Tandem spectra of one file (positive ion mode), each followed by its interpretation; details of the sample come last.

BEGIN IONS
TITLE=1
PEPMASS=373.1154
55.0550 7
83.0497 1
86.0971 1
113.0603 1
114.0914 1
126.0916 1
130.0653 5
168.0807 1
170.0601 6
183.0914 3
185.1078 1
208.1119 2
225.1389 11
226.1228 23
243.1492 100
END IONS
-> Ranked ion formulas (unconfirmed): C18H21N4OS2+ (score 0.24, explains 84%). RT 7.4 min.

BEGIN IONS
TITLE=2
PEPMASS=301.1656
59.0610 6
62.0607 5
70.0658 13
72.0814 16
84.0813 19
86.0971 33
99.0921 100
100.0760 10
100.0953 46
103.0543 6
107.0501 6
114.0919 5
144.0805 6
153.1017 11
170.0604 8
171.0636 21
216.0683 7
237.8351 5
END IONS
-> Fragments with one fitting formula: 114.0919 C6H12NO+, 103.0543 C8H7+, 100.0760 C5H10NO+, 99.0921 C5H11N2+, 86.0971 C5H12N+, 84.0813 C5H10N+, 72.0814 C4H10N+, 70.0658 C4H8N+, 62.0607 C2H8NO+, 59.0610 C2H7N2+. RT 7.6 min.

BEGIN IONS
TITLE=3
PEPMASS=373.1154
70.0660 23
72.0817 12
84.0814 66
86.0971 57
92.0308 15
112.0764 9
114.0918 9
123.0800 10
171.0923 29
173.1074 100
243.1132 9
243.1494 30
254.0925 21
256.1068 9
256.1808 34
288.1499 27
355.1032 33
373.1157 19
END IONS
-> Fragments with one fitting formula: 173.1074 C11H13N2+, 171.0923 C11H11N2+, 114.0918 C6H12NO+, 112.0764 C6H10NO+, 86.0971 C5H12N+, 84.0814 C5H10N+. RT 7.5 min.

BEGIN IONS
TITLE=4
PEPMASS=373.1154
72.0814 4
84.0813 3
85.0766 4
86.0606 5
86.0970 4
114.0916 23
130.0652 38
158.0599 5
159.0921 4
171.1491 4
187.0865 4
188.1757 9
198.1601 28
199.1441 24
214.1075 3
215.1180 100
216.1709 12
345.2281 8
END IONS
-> Fragments with one fitting formula: 130.0652 C9H8N+, 114.0916 C6H12NO+, 86.0606 C4H8NO+. RT 7.6 min.

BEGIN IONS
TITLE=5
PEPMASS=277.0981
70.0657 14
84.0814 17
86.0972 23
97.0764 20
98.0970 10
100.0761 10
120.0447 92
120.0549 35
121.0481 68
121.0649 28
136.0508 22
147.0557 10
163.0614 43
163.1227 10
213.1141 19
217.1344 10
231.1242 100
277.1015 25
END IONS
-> Fragments with one fitting formula: 121.0649 C8H9O+, 100.0761 C5H10NO+, 98.0970 C6H12N+, 97.0764 C5H9N2+, 86.0972 C5H12N+, 84.0814 C5H10N+, 70.0657 C4H8N+. RT 7.4 min.

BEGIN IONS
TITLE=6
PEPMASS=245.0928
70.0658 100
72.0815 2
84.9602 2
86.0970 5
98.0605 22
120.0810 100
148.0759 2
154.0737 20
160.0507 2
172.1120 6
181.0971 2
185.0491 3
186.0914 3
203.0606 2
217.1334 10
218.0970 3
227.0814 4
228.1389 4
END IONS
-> Best ion formula, uncertain: C13H13N2O3+. Confidence 0.73. RT 7.6 min.
Peak assignments: 227.0814: C13H11N2O2+ (loss of H2O); 154.0737: C7H10N2O2+•; 120.0810: C8H10N+; 98.0605: C5H8NO+; 70.0658: C4H8N+

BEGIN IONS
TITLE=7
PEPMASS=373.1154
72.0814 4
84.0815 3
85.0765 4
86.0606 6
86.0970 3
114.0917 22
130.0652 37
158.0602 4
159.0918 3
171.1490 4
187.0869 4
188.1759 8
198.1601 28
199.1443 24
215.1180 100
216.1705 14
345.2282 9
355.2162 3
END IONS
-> Fragments with one fitting formula: 130.0652 C9H8N+, 114.0917 C6H12NO+, 86.0606 C4H8NO+. RT 7.6 min.

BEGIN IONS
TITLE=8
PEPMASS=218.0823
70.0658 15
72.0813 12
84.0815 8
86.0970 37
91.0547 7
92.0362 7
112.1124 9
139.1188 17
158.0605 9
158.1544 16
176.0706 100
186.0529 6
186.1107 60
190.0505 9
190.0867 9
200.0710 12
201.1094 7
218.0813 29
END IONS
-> Best ion formula, uncertain: C12H12NO3+. RT 7.4 min.

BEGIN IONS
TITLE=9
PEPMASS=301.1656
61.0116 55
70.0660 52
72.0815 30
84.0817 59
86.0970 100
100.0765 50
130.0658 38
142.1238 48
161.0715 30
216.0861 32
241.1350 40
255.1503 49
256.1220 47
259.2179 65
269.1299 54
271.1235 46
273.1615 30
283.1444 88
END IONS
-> Fragments with one fitting formula: 130.0658 C9H8N+, 100.0765 C5H10NO+, 86.0970 C5H12N+, 72.0815 C4H10N+. RT 7.4 min.

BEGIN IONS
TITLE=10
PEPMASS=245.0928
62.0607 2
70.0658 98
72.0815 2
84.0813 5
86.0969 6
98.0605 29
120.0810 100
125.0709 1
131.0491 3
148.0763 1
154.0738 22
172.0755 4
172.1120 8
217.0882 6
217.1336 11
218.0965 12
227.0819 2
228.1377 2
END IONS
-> Best ion formula, uncertain: C13H13N2O3+. Confidence 0.73. RT 7.6 min.
Peak assignments: 172.0755: C11H10NO+ (loss of C2H3NO2); 154.0738: C7H10N2O2+•; 120.0810: C8H10N+; 98.0605: C5H8NO+; 70.0658: C4H8N+

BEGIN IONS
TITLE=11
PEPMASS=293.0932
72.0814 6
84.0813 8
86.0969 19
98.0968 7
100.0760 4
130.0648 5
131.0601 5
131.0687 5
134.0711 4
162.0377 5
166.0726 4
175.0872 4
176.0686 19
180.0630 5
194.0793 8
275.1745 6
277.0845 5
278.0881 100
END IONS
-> Fragments with one fitting formula: 98.0968 C6H12N+, 86.0969 C5H12N+, 84.0813 C5H10N+, 72.0814 C4H10N+. RT 7.4 min.

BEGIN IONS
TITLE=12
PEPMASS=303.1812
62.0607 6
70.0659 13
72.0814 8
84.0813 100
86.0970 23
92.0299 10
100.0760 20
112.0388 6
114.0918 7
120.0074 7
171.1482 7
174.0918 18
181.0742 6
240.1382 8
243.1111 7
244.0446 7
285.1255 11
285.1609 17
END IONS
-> Best ion formula, uncertain: C16H23N4O2+. Confidence 0.70. RT 7.6 min.
Peak assignments: 174.0918: C11H12NO+; 114.0918: C6H12NO+; 112.0388: C5H6NO2+; 100.0760: C5H10NO+; 86.0970: C5H12N+; 84.0813: C5H10N+; 72.0814: C4H10N+; 70.0659: C4H8N+; 62.0607: C2H8NO+

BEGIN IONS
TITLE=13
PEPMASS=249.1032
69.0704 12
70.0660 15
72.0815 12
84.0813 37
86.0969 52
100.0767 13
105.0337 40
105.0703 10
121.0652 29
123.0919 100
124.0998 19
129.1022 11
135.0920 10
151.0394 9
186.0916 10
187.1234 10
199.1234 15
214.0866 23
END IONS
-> Fragments with one fitting formula: 123.0919 C7H11N2+, 121.0652 C8H9O+, 105.0703 C8H9+, 86.0969 C5H12N+, 84.0813 C5H10N+, 72.0815 C4H10N+, 69.0704 C5H9+. RT 7.5 min.

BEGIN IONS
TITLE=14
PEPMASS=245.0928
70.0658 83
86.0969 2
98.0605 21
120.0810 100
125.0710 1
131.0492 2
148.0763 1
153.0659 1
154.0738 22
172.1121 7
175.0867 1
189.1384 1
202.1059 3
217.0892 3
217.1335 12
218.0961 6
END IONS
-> Best ion formula, uncertain: C13H13N2O3+. Confidence 0.73. RT 7.5 min.
Peak assignments: 154.0738: C7H10N2O2+•; 120.0810: C8H10N+; 98.0605: C5H8NO+; 70.0658: C4H8N+

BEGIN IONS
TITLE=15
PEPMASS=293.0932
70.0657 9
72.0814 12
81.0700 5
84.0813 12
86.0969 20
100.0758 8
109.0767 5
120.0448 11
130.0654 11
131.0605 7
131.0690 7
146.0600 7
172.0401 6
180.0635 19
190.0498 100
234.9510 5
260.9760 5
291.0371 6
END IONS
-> Fragments with one fitting formula: 131.0605 C8H7N2+, 130.0654 C9H8N+, 100.0758 C5H10NO+, 86.0969 C5H12N+, 84.0813 C5H10N+, 81.0700 C6H9+, 72.0814 C4H10N+, 70.0657 C4H8N+. RT 7.6 min.

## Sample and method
Source: Caenorhabditis elegans
Mass spectrometer: Q Exactive HF
Study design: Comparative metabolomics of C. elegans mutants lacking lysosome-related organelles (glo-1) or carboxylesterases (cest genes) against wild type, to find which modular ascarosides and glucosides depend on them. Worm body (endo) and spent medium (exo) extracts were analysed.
Run details: material: spent medium (exo-metabolome); genotype: wild type (N2); method: MS2 acquisition: prm
Dataset: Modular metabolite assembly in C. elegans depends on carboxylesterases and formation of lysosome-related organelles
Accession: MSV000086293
